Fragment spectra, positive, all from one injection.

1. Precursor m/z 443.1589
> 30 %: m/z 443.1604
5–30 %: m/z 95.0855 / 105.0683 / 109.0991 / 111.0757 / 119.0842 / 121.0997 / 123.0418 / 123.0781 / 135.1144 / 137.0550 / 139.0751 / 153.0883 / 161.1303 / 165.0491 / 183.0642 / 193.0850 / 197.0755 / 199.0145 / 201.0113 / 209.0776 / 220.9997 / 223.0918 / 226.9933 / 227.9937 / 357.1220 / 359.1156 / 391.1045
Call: Low-mass fragments fit 139.0751 C8H11O2+, 121.0997 C9H13+, 119.0842 C9H11+, 105.0683 C8H9+, 95.0855 C7H11+. No confident formula. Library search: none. tR 5.5 min.

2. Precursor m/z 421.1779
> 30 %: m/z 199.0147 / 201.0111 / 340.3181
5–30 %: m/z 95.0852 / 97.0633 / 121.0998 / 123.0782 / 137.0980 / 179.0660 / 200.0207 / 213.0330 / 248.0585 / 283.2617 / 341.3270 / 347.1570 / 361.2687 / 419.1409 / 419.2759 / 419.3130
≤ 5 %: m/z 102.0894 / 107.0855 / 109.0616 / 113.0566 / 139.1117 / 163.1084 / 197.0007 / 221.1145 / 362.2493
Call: C23H30ClO5+; most likely C23H29ClO5 as [M+H]+. No structure assigned. Some main peaks are unassigned, so the spectrum may be mixed. tR 5.5 min.

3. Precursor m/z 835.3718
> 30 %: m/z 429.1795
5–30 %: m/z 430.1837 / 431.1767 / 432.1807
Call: Tentatively Ilicicolin C, CC(=CCc1c(O)c(Cl)c(C)c(C=O)c1O)CCC1(C)C(C)CCC(=O)C1C or a related isomer (C23H31ClO4, [2M+Na]+). Likely class: Prenol lipids. This ion alone may not settle the call. Estimated probability 0.61. tR 5.6 min.

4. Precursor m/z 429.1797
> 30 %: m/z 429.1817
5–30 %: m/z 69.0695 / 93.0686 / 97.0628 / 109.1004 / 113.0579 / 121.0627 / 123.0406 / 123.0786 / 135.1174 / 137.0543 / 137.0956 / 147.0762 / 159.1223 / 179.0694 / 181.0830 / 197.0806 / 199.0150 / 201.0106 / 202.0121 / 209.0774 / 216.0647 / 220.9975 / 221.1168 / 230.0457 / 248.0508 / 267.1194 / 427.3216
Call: Low-mass fragments fit 159.1223 C6H15N4O+, 137.0956 C9H13O+, 109.1004 C8H13+, 93.0686 C7H9+, 69.0695 C5H9+. No confident formula. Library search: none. tR 5.6 min.

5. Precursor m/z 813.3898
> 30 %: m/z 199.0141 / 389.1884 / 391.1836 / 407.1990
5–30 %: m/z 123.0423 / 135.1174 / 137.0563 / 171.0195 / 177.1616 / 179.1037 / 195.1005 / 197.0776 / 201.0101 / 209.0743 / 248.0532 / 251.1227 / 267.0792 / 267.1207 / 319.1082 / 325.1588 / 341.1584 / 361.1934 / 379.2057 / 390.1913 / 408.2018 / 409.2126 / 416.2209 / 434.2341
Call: Ion formula probably C46H63Cl2O8+. This ion alone may not settle the call. Estimated probability 0.62. tR 5.6 min.
Peaks: 171.0195 = C8H8ClO2+; 177.1616 = C13H21+; 195.1005 = C11H15O3+; 199.0141 = C9H8ClO3+; 267.0792 = C20H11O+; 267.1207 = C14H19O5+; 341.1584 = C17H25O7+; 361.1934 = C28H25+; 389.1884 = C29H25O+; 391.1836 = C19H32ClO6+; 407.1990 = C29H27O2+; 416.2209 = C23H38Cl2O2+•; 434.2341 = C29H35ClO+•

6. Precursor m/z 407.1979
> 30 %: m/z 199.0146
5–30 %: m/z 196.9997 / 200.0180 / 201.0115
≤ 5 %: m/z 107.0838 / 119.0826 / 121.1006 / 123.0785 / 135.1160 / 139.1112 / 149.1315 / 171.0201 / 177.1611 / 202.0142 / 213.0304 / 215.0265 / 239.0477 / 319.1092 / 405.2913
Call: Ion formula C23H32ClO4+; adduct and structure open. This scan alone may not settle the call. Estimated probability 0.95. tR 5.6 min.
Peaks: 199.0146 = C9H8ClO3+; 213.0304 = C10H10ClO3+

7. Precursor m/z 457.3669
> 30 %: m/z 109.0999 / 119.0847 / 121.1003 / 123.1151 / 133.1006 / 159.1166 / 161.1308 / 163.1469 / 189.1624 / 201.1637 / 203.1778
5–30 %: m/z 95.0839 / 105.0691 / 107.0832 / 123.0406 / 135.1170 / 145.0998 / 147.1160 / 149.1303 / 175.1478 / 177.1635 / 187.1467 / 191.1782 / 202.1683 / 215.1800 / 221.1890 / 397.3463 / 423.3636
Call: Ion formula C30H49O3+; adduct and structure open. Likely class: Prenol lipids. Estimated probability 1.00. tR 5.7 min.
Peaks: 95.0839 = C7H11+; 105.0691 = C8H9+; 109.0999 = C8H13+; 119.0847 = C9H11+; 121.1003 = C9H13+; 123.1151 = C9H15+; 133.1006 = C10H13+; 145.0998 = C11H13+; 147.1160 = C11H15+; 159.1166 = C12H15+; 161.1308 = C12H17+; 163.1469 = C12H19+; 175.1478 = C13H19+; 187.1467 = C14H19+; 189.1624 = C14H21+; 191.1782 = C14H23+; 203.1778 = C15H23+; 221.1890 = C15H25O+

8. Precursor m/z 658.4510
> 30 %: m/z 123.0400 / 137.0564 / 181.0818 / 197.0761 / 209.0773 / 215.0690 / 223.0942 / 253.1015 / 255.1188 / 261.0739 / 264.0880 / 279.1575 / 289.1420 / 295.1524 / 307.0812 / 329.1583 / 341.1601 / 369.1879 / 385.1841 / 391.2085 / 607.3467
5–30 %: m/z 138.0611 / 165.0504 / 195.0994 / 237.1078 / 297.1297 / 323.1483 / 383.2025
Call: Ion formula probably C35H64NO10+. This ion alone may not settle the call. tR 6.8 min.

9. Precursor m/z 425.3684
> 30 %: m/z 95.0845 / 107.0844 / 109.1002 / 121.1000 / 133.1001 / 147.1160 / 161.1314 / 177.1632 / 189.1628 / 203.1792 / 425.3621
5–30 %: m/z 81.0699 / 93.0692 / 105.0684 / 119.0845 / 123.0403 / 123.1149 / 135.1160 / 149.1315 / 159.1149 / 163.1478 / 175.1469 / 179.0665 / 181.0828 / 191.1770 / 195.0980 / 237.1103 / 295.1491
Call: Low-mass fragments fit 161.1314 C12H17+, 159.1149 C12H15+, 149.1315 C11H17+, 147.1160 C11H15+, 135.1160 C10H15+, 133.1001 C10H13+, 121.1000 C9H13+, 119.0845 C9H11+, 109.1002 C8H13+, 107.0844 C8H11+, 105.0684 C8H9+, 95.0845 C7H11+, 93.0692 C7H9+, 81.0699 C6H9+. No confident formula. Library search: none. tR 7.0 min.

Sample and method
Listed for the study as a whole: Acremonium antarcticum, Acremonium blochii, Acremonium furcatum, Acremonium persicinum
Mass spectrometer: impact HD
Preparation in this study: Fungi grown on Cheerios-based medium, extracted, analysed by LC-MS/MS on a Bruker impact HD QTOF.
Sample metadata: medium: Cheerios-based medium; method: LC-MS/MS, Bruker impact HD
Dataset: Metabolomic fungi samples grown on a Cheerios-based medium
Tags: Metabolomic, fungi, Microbes, Cheerios
MassIVE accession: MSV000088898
